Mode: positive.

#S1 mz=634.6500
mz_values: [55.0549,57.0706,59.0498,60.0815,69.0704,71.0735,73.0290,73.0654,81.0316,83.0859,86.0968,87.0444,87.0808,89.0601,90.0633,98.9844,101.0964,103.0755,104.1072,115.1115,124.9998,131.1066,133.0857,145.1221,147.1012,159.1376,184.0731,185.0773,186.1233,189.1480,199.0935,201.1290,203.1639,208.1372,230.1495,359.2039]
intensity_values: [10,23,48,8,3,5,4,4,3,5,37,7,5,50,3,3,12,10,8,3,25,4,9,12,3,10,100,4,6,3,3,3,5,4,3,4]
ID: Small ions: 104.1072 C5H14NO+, 89.0601 C4H9O2+, 87.0444 C4H7O2+, 86.0968 C5H12N+, 60.0815 C3H10N+, 59.0498 C3H7O+, 57.0706 C4H9+, 55.0549 C4H7+. Often a marker: 89.0601 (polyethylene glycol unit); isomers are possible. Formula: undetermined. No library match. RT 422 s.

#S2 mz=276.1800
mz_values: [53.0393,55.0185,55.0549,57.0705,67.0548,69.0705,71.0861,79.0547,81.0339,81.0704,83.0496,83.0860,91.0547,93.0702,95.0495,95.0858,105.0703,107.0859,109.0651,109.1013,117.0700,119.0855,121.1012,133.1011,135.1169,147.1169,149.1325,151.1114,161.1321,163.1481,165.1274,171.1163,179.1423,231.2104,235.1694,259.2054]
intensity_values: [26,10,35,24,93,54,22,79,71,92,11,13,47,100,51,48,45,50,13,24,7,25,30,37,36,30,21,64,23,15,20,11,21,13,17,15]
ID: Best ion formula, uncertain: C13H26NO5+. RT 423 s.
Fragment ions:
- 53.0393 C4H5+
- 55.0185 C3H3O+
- 55.0549 C4H7+
- 57.0705 C4H9+
- 67.0548 C5H7+
- 69.0705 C5H9+
- 71.0861 C5H11+
- 79.0547 C6H7+
- 81.0339 C5H5O+
- 81.0704 C6H9+
- 83.0496 C5H7O+
- 83.0860 C6H11+
- 91.0547 C7H7+
- 93.0702 C7H9+
- 95.0495 C6H7O+
- 95.0858 C7H11+
- 105.0703 C8H9+
- 107.0859 C8H11+
- 109.0651 C7H9O+
- 109.1013 C8H13+
- 117.0700 C9H9+
- 119.0855 C9H11+
- 121.1012 C9H13+
- 133.1011 C10H13+
- 135.1169 C10H15+
- 147.1169 C11H15+
- 149.1325 C11H17+
- 151.1114 C10H15O+
- 161.1321 C12H17+
- 163.1481 C12H19+
- 165.1274 C11H17O+
- 179.1423 C12H19O+ loss of CH7NO4

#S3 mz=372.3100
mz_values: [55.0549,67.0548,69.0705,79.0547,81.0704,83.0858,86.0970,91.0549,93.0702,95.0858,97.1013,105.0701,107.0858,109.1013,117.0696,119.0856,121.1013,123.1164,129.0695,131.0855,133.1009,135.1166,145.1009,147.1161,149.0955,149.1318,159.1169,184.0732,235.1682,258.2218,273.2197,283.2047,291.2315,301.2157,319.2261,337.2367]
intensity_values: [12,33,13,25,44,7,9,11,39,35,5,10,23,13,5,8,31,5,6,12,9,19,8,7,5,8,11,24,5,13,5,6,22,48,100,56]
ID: Best ion formula, uncertain: C21H42NO4+. A better scan would help confirm this. RT 377 s.
Fragment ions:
- 55.0549 C4H7+
- 67.0548 C5H7+
- 69.0705 C5H9+
- 79.0547 C6H7+
- 81.0704 C6H9+
- 83.0858 C6H11+
- 86.0970 C5H12N+
- 91.0549 C7H7+
- 93.0702 C7H9+
- 95.0858 C7H11+
- 97.1013 C7H13+
- 105.0701 C8H9+
- 107.0858 C8H11+
- 109.1013 C8H13+
- 117.0696 C9H9+
- 119.0856 C9H11+
- 121.1013 C9H13+
- 123.1164 C9H15+
- 129.0695 C10H9+
- 131.0855 C10H11+
- 133.1009 C10H13+
- 135.1166 C10H15+
- 145.1009 C11H13+
- 147.1161 C11H15+
- 149.0955 C10H13O+
- 149.1318 C11H17+
- 159.1169 C12H15+
- 258.2218 C18H28N+
- 273.2197 C19H29O+ loss of C2H13NO3
- 291.2315 C19H31O2+ loss of C2H11NO2

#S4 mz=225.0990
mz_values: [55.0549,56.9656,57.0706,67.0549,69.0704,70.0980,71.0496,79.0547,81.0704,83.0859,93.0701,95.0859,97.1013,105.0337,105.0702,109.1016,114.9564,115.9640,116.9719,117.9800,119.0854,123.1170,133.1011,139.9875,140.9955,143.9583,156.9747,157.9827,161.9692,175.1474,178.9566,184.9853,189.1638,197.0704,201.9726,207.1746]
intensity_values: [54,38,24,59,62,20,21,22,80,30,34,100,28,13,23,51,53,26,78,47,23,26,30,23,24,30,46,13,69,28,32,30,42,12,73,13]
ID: Likely inorganic or metal-containing ion. A better scan would help confirm this. RT 421 s.

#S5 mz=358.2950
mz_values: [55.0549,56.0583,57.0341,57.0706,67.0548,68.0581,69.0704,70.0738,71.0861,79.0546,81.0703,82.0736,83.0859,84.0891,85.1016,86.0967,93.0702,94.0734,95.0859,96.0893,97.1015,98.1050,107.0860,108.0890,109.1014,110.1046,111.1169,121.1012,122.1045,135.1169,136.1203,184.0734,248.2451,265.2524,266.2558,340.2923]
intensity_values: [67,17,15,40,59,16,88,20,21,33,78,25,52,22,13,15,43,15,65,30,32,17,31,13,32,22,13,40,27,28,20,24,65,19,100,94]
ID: Best ion formula, uncertain: C20H40NO4+. A better scan would help confirm this. RT 415 s.
Fragment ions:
- 55.0549 C4H7+
- 57.0341 C3H5O+
- 57.0706 C4H9+
- 67.0548 C5H7+
- 69.0704 C5H9+
- 71.0861 C5H11+
- 79.0546 C6H7+
- 81.0703 C6H9+
- 83.0859 C6H11+
- 85.1016 C6H13+
- 86.0967 C5H12N+
- 93.0702 C7H9+
- 95.0859 C7H11+
- 97.1015 C7H13+
- 107.0860 C8H11+
- 109.1014 C8H13+
- 111.1169 C8H15+
- 121.1012 C9H13+
- 135.1169 C10H15+
- 265.2524 C18H33O+ loss of C2H7NO3

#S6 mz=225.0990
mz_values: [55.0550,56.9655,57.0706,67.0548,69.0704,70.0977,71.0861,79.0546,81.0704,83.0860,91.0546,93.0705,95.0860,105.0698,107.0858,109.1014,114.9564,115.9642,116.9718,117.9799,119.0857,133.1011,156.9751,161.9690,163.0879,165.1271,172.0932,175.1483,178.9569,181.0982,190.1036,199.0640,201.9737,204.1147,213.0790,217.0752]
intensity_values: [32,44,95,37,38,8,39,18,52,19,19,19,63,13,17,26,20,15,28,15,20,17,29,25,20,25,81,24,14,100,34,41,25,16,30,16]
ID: Likely inorganic or metal-containing ion. A better scan would help confirm this. RT 388 s.

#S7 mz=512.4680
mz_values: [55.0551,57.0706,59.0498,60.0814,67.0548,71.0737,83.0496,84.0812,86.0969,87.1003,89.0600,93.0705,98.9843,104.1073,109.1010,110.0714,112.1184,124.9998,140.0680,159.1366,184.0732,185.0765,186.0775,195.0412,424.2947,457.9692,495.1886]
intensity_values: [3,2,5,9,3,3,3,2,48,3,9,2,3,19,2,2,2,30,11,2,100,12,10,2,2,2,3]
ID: Small ions: 104.1073 C5H14NO+, 89.0600 C4H9O2+, 86.0969 C5H12N+, 60.0814 C3H10N+. Often a marker: 104.1073 (choline); isomers are possible. Formula: undetermined. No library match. RT 371 s.

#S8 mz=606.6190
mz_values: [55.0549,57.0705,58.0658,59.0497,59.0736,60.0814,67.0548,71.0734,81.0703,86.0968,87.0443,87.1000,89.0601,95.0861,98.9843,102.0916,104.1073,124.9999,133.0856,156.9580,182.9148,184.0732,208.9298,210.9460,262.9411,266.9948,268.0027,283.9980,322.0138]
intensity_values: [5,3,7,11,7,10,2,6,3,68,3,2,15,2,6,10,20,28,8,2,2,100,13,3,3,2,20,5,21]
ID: Small ions: 104.1073 C5H14NO+, 89.0601 C4H9O2+, 86.0968 C5H12N+, 60.0814 C3H10N+, 59.0497 C3H7O+, 58.0658 C3H8N+. Often a marker: 104.1073 (choline), 89.0601 (polyethylene glycol unit); isomers are possible. Formula: undetermined. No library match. RT 427 s.

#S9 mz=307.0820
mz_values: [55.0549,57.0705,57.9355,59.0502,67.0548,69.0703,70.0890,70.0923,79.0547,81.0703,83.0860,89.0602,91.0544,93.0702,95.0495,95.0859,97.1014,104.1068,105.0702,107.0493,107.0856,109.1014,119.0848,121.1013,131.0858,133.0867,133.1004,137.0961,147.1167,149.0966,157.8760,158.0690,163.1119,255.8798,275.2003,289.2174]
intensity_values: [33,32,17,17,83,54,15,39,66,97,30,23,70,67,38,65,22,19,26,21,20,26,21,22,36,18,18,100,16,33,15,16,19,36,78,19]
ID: Small ions: 131.0858 C10H11+, 121.1013 C9H13+, 109.1014 C8H13+, 107.0856 C8H11+, 105.0702 C8H9+, 104.1068 C5H14NO+, 97.1014 C7H13+, 95.0859 C7H11+, 93.0702 C7H9+, 91.0544 C7H7+, 89.0602 C4H9O2+, 83.0860 C6H11+, 81.0703 C6H9+, 79.0547 C6H7+, 69.0703 C5H9+, 67.0548 C5H7+, 59.0502 C3H7O+, 57.0705 C4H9+, 55.0549 C4H7+. Often a marker: 104.1068 (choline), 91.0544 (benzyl or tropylium), 89.0602 (polyethylene glycol unit); isomers are possible. Formula: undetermined. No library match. RT 410 s.

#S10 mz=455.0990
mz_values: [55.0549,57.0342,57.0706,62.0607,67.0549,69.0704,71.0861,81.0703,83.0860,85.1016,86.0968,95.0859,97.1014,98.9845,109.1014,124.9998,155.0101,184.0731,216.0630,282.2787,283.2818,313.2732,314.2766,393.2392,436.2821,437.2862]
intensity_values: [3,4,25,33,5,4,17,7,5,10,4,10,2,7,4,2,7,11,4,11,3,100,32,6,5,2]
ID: Small ions: 95.0859 C7H11+, 85.1016 C6H13+, 81.0703 C6H9+, 71.0861 C5H11+, 62.0607 C2H8NO+, 57.0706 C4H9+. Formula: undetermined. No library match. RT 392 s.

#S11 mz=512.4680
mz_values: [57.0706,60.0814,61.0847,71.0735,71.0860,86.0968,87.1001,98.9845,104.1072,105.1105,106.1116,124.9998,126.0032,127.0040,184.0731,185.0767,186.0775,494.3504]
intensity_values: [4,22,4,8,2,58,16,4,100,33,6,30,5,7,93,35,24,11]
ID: Small ions: 104.1072 C5H14NO+, 86.0968 C5H12N+, 60.0814 C3H10N+. Often a marker: 104.1072 (choline); isomers are possible. Formula: undetermined. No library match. RT 414 s.

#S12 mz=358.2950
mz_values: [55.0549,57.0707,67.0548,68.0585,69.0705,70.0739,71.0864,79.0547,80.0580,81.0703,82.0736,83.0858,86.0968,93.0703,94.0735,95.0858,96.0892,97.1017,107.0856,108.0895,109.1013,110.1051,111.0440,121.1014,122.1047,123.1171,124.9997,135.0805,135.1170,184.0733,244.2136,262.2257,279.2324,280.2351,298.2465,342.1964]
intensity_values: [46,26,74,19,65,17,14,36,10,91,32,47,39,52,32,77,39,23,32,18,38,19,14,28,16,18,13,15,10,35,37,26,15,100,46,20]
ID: Small ions: 135.1170 C10H15+, 123.1171 C9H15+, 121.1014 C9H13+, 109.1013 C8H13+, 107.0856 C8H11+, 97.1017 C7H13+, 95.0858 C7H11+, 93.0703 C7H9+, 86.0968 C5H12N+, 83.0858 C6H11+, 81.0703 C6H9+, 79.0547 C6H7+, 71.0864 C5H11+, 69.0705 C5H9+, 67.0548 C5H7+, 57.0707 C4H9+, 55.0549 C4H7+. Formula: undetermined. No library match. RT 438 s.

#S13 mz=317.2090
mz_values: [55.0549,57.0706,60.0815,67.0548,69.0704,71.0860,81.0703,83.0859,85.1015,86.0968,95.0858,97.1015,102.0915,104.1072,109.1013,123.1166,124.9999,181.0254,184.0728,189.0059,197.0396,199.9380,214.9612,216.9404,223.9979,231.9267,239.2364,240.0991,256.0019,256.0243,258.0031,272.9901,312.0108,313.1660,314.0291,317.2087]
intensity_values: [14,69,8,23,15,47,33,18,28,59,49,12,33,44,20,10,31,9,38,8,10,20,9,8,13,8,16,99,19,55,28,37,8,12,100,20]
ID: Small ions: 109.1013 C8H13+, 104.1072 C5H14NO+, 97.1015 C7H13+, 95.0858 C7H11+, 86.0968 C5H12N+, 85.1015 C6H13+, 83.0859 C6H11+, 81.0703 C6H9+, 71.0860 C5H11+, 69.0704 C5H9+, 67.0548 C5H7+, 60.0815 C3H10N+, 57.0706 C4H9+, 55.0549 C4H7+. Often a marker: 104.1072 (choline); isomers are possible. Formula: undetermined. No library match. RT 392 s.

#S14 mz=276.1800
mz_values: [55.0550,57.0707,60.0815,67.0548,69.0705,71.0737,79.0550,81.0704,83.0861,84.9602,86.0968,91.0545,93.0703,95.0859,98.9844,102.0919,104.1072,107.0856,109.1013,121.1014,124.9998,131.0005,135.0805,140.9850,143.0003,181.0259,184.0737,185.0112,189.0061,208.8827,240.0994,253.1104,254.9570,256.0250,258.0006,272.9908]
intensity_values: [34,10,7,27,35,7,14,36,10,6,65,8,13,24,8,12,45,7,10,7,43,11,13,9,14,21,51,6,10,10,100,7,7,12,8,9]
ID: Small ions: 121.1014 C9H13+, 109.1013 C8H13+, 104.1072 C5H14NO+, 95.0859 C7H11+, 93.0703 C7H9+, 91.0545 C7H7+, 86.0968 C5H12N+, 83.0861 C6H11+, 81.0704 C6H9+, 79.0550 C6H7+, 69.0705 C5H9+, 67.0548 C5H7+, 60.0815 C3H10N+, 57.0707 C4H9+, 55.0550 C4H7+. Often a marker: 104.1072 (choline); isomers are possible. Formula: undetermined. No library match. RT 371 s.

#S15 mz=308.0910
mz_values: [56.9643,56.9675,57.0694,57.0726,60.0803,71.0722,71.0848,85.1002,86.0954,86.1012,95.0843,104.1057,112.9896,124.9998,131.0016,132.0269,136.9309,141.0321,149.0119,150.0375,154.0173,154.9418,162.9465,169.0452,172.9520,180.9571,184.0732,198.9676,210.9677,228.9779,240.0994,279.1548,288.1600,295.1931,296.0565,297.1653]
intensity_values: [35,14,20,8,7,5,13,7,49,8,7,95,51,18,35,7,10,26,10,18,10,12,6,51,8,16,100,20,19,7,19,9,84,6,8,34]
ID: Small ions: 86.0954 C5H12N+, 85.1002 C6H13+, 71.0848 C5H11+, 60.0803 C3H10N+, 57.0694 C4H9+. Formula: undetermined. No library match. RT 397 s.

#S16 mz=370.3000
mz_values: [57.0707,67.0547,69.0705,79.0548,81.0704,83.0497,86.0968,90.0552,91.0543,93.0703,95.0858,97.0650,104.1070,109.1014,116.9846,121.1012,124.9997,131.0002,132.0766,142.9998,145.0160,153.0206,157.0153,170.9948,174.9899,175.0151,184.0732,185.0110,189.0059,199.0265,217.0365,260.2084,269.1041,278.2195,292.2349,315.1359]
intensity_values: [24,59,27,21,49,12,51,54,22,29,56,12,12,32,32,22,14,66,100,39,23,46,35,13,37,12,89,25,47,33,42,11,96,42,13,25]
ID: Small ions: 109.1014 C8H13+, 104.1070 C5H14NO+, 95.0858 C7H11+, 93.0703 C7H9+, 91.0543 C7H7+, 90.0552 C3H8NO2+, 86.0968 C5H12N+, 81.0704 C6H9+, 79.0548 C6H7+, 69.0705 C5H9+, 67.0547 C5H7+, 57.0707 C4H9+. Often a marker: 91.0543 (benzyl or tropylium); isomers are possible. Formula: undetermined. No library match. RT 399 s.

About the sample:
Sample origin: Papio
MS platform: Q Exactive
Preparation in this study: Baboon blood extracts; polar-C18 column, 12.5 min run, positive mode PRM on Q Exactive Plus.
Material: blood
Method: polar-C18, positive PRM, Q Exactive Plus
Project: Massive UTEP BB Pos PRM 04192019
